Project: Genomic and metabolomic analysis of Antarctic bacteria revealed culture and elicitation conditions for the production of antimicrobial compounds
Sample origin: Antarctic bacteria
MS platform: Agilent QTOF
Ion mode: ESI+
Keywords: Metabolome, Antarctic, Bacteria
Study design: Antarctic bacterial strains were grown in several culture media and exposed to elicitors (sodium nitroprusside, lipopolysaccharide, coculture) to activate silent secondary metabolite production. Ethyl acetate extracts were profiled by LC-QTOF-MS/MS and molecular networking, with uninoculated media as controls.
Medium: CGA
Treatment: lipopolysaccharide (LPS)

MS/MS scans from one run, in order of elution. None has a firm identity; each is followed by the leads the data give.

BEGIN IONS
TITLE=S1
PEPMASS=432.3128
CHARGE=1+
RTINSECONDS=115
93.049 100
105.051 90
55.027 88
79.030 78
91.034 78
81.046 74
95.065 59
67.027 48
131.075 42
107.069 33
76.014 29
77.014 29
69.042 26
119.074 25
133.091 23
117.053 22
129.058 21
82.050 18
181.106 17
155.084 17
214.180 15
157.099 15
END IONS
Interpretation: Ion formula probably C26H42NO4+. This scan alone may not settle the call. Much of the strong signal is not assigned to this ion.

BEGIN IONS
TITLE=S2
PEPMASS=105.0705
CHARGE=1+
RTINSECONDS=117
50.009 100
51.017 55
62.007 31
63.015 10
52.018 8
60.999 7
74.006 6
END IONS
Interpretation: Composition C8H9+; not identified further. Much of the strong signal is not assigned to this ion.

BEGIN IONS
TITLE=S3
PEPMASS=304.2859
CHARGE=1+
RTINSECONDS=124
56.051 100 C3H6N+
88.075 99 C4H10NO+
57.070 40 C4H9+
74.060 27 C3H8NO+
55.053 16 C4H7+
54.034 11 C3H4N+
68.050 11 C4H6N+
90.053 6
57.051 5
76.014 4
END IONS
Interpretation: Ion C17H38NO3+, likely [M+H]+ of C17H37NO3; structure open. Estimated probability 0.75.
Ranked candidates for C17H37NO3 [M+H]+: 12% N,N-bis(2-hydroxyethyl)tridecan-1-amine oxide, CCCCCCCCCCCCC[N+]([O-])(CCO)CCO | 3% CCCCCCCCCCCC[N+]([O-])(CCO)CCCO (in silico) | 85% other

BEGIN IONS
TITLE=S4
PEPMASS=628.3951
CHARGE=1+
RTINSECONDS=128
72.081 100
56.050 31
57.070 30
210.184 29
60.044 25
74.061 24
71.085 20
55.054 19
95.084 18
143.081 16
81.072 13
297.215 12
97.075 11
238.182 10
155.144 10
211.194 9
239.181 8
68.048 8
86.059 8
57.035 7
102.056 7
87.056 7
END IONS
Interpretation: Low-mass fragments fit 155.144 C10H19O+, 102.056 C4H8NO2+, 87.056 C3H7N2O+, 86.059 C4H8NO+, 74.061 C3H8NO+, 72.081 C4H10N+, 71.085 C5H11+, 60.044 C2H6NO+, 57.070 C4H9+, 57.035 C3H5O+, 56.050 C3H6N+, 55.054 C4H7+.

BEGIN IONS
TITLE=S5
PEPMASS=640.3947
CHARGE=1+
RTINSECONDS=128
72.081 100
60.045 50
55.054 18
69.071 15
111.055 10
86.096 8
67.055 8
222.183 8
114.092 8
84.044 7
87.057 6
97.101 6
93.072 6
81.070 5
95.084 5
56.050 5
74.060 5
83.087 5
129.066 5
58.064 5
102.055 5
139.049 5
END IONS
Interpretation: Low-mass fragments fit 97.101 C7H13+, 86.096 C5H12N+, 84.044 C4H6NO+, 81.070 C6H9+, 74.060 C3H8NO+, 72.081 C4H10N+, 69.071 C5H9+, 67.055 C5H7+, 60.045 C2H6NO+, 56.050 C3H6N+, 55.054 C4H7+.

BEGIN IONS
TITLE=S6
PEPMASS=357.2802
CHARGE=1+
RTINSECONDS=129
55.054 100 C4H7+
67.054 99 C5H7+
105.070 90 C8H9+
91.053 85 C7H7+
79.055 51 C6H7+
81.070 48 C6H9+
77.038 39 C6H5+
93.070 39 C7H9+
95.085 22 C7H11+
119.085 20 C9H11+
129.071 19 C10H9+
92.058 14
145.099 12
59.049 11 C3H7O+
57.071 11 C4H9+
65.039 8 C5H5+
115.051 8
133.099 8
131.085 7 C10H11+
94.078 7
55.018 7 C3H3O+
107.087 7 C8H11+
END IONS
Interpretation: Ion formula probably C24H37O2+. Estimated probability 0.56.

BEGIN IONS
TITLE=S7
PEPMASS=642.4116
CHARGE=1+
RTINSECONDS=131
72.081 100 C4H10N+
86.097 51 C5H12N+
60.045 43 C2H6NO+
210.186 43 C13H24NO+
74.061 42 C3H8NO+
56.050 29 C3H6N+
155.143 23 C10H19O+
57.070 21 C4H9+
71.086 20 C5H11+
95.086 16 C7H11+
55.054 14 C4H7+
238.183 13
125.072 11
102.055 11 C4H8NO2+
69.070 10 C5H9+
81.070 8 C6H9+
85.102 8 C6H13+
153.065 7 C7H9N2O2+
84.044 7 C4H6NO+
57.033 6 C3H5O+
159.114 6 C7H15N2O2+
279.207 5
END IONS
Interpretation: Ion formula probably C31H56N5O9+. Estimated probability 0.82.

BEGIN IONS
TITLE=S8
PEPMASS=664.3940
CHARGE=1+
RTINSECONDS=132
365.207 100
128.032 51 C3H7NNaO3+
452.238 49
227.099 45
422.223 43
406.232 36
319.198 32
211.073 29
241.045 27
241.078 25
60.043 24 C2H6NO+
347.199 19
281.107 18
296.115 15
226.108 14
140.071 14 C7H10NO2+
215.064 14
110.021 14 C3H5NNaO2+
82.028 14
56.049 13 C3H6N+
348.198 13
390.229 13
END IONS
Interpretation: Ion formula probably C31H55N5NaO9+. Another ion of the same compound would help confirm this. Estimated probability 0.74.

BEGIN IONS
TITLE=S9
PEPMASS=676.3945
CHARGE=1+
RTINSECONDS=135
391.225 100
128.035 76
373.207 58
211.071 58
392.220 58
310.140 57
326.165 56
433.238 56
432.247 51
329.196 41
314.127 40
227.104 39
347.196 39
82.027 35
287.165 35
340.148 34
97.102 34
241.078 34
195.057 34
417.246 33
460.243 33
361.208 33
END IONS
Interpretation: Low-mass fragments fit 97.102 C7H13+. Formula candidates: C37H59NO8P+ (score 0.12, explains 100%).

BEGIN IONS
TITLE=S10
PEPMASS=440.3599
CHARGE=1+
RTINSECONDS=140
57.070 100 C4H9+
89.059 23 C4H9O2+
71.086 18 C5H11+
59.050 15 C3H7O+
55.054 15 C4H7+
81.034 9 C5H5O+
85.102 8 C6H13+
107.011 8
58.075 7
211.102 6
END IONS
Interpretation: Ion C22H50NO7+, likely [M+NH4]+ of C22H46O7; structure open. Estimated probability 0.83.
Ranked candidates for C22H46O7 [M+NH4]+: 50% CCCCCCCCCCOCCOCCOCCOCCOCCOCCO | 50% other

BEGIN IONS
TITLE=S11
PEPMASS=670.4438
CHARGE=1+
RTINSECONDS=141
72.081 100 C4H10N+
86.097 64 C5H12N+
60.045 41 C2H6NO+
74.060 40 C3H8NO+
238.216 37 C15H28NO+
57.070 36 C4H9+
56.050 20 C3H6N+
71.086 14 C5H11+
266.209 13
55.054 13 C4H7+
85.101 11 C6H13+
95.085 10 C7H11+
325.248 10 C18H33N2O3+
183.175 9 C12H23O+
57.034 9 C3H5O+
125.070 9 C6H9N2O+
84.044 9 C4H6NO+
109.103 7
67.054 6 C5H7+
143.081 6 C6H11N2O2+
159.109 5
81.069 5 C6H9+
END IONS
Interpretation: [M+H]+ of C33H59N5O9; a weak lead is Stephensiolide I, CCCCCCCCCCCC(=O)NC1C(=O)NC(CO)C(=O)NC(CO)C(=O)NC(C(C)C)C(=O)NC(C(C)CC)C(=O)OC1C or something close to it. Estimated probability 0.51.
Ranked candidates for C33H59N5O9 [M+H]+: 37% Stephensiolide I, CCCCCCCCCCCC(=O)NC1C(=O)NC(CO)C(=O)NC(CO)C(=O)NC(C(C)C)C(=O)NC(C(C)CC)C(=O)OC1C | 63% other

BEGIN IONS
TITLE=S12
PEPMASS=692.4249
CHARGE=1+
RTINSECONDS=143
393.236 100
128.032 55 C3H7NNaO3+
211.068 48
480.265 46
462.256 39
375.228 38
241.044 33
227.098 32
347.231 30
310.138 29
110.022 29
394.236 26
434.256 24
376.222 22
212.072 20
215.066 19
481.275 17
331.237 16
340.189 14
450.260 14
241.079 13
121.035 12
END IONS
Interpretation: Ion C33H59N5NaO9+, likely [M+Na]+ of C33H59N5O9; structure open. This scan alone may not settle the call. Estimated probability 0.76.

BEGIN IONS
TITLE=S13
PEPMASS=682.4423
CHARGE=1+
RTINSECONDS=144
86.096 100 C5H12N+
72.081 38 C4H10N+
60.044 30 C2H6NO+
74.059 26 C3H8NO+
95.085 18 C7H11+
125.071 14 C6H9N2O+
83.086 13 C6H11+
55.054 13 C4H7+
236.202 12 C15H26NO+
56.049 10 C3H6N+
57.070 9 C4H9+
84.043 8 C4H6NO+
138.090 8 C8H12NO+
81.069 8 C6H9+
147.074 7
128.109 7
69.070 7 C5H9+
121.098 7 C4H13N2O2+
57.058 7
87.100 6
163.149 6
264.225 5 C12H30N3O3+
END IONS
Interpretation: Ion formula probably C34H60N5O9+. Estimated probability 0.56.
Ranked candidates for C34H59N5O9 [M+H]+: 9% CCCCCCC=CCCCC(=O)NC1C(=O)NC(CO)C(=O)NC(CO)C(=O)NC(C(C)CC)C(=O)NC(C(C)CC)C(=O)OC1C (in silico) | 3% Stephensiolide H, CCCCCCCC=CCCCC(=O)NC1C(=O)NC(CO)C(=O)NC(CO)C(=O)NC(C(C)C)C(=O)NC(C(C)CC)C(=O)OC1C | 88% other

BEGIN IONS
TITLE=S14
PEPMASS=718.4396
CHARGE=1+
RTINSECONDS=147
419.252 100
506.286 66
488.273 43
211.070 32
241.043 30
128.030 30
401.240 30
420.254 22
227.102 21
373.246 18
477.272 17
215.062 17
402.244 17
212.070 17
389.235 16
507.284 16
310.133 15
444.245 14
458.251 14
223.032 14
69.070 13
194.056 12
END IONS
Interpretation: Low-mass fragments fit 69.070 C5H9+.

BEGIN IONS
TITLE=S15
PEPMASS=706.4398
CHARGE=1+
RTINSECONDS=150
393.298 100
86.110 97
375.286 73
211.100 67
480.346 66
242.157 60 C8H21N5NaO2+
83.098 56
57.040 55
418.295 52
128.054 51
252.131 50
127.141 49
57.080 49
267.284 48
215.099 45
391.322 45 C25H43O3+
242.133 44
327.226 43
508.375 42
318.275 40
418.315 40
207.219 39
END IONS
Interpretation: Ion formula probably C34H61N5NaO9+. Another ion of the same compound would help confirm this. Estimated probability 0.65.

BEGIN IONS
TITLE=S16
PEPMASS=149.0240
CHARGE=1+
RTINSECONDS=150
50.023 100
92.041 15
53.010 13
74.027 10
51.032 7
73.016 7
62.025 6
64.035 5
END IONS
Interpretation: Ion formula probably C8H5O3+. Much of the strong signal is not assigned to this ion.

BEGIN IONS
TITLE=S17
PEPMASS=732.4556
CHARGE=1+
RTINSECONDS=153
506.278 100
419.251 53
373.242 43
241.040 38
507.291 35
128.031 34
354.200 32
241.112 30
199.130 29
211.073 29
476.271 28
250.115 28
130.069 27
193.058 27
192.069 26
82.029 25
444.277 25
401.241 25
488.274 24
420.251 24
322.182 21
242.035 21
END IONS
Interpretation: Low-mass fragments fit 82.029 C4H4NO+.

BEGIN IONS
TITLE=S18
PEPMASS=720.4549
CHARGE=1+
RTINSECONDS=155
421.269 100
128.032 81 C3H7NNaO3+
241.047 71
508.291 48
95.086 45 C7H11+
462.289 41
404.260 33
280.089 31
211.064 31
241.072 28
490.287 27
545.339 25
227.102 25
386.251 25
209.095 23
446.309 23
340.104 22
426.272 22
98.022 22 C2H5NNaO2+
237.088 22
182.101 21
358.254 21
END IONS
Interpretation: Ion formula probably C35H63N5NaO9+. Another ion of the same compound would help confirm this. Estimated probability 0.57.

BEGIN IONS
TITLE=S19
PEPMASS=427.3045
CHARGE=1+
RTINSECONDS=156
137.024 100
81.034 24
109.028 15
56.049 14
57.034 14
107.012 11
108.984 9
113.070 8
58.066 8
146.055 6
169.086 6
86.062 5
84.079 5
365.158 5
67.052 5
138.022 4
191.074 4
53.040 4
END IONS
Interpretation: Low-mass fragments fit 58.066 C3H8N+, 57.034 C3H5O+, 56.049 C3H6N+.

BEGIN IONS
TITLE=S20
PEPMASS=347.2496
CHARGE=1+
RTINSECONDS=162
144.081 100 C10H10N+
158.096 96 C11H12N+ (C13H19N lost)
117.058 64
91.054 63 C7H7+
118.064 42 C8H8N+
130.065 35 C9H8N+
143.071 35
132.080 33 C9H10N+
145.088 23
106.067 22
115.054 20 C9H7+
142.077 16
56.049 15 C3H6N+
77.038 15 C6H5+
159.103 14
171.102 13
301.168 12
172.112 10 C12H14N+ (C12H17N lost)
287.151 9
185.118 9
205.084 8
131.075 8
END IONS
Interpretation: Ion formula probably C24H31N2+. Estimated probability 0.57.
Ranked candidates for C24H30N2 [M+H]+: 16% CC1=CC(C)(C)Nc2ccc(C3(C)CC(C)(C)Nc4ccccc43)cc21 | 84% other

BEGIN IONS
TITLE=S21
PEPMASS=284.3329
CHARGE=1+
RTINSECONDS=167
60.080 100 C3H10N+
58.065 93 C3H8N+
55.053 33 C4H7+
57.069 18 C4H9+
59.073 17
55.018 16
115.057 13
91.054 10
92.059 8
END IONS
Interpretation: Likely cetrimonium, CCCCCCCCCCCCCCCC[N+](C)(C)C or a close isomer (C19H42N, [M]+). Estimated probability 0.86.
Ranked candidates for C19H42N [M]+: 86% cetrimonium, CCCCCCCCCCCCCCCC[N+](C)(C)C | 14% other

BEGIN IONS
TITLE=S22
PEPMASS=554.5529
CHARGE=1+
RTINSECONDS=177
57.070 100 C4H9+
70.065 55
71.085 28 C5H11+
88.076 22
83.085 13 C6H11+
85.103 9
102.091 9
311.294 8 C20H39O2+
67.056 6
126.125 6
55.055 6 C4H7+
72.083 6
81.068 5 C6H9+
69.071 5 C5H9+
58.072 5
100.075 4
END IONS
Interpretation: Ion formula probably C35H72NO3+. Estimated probability 0.88.
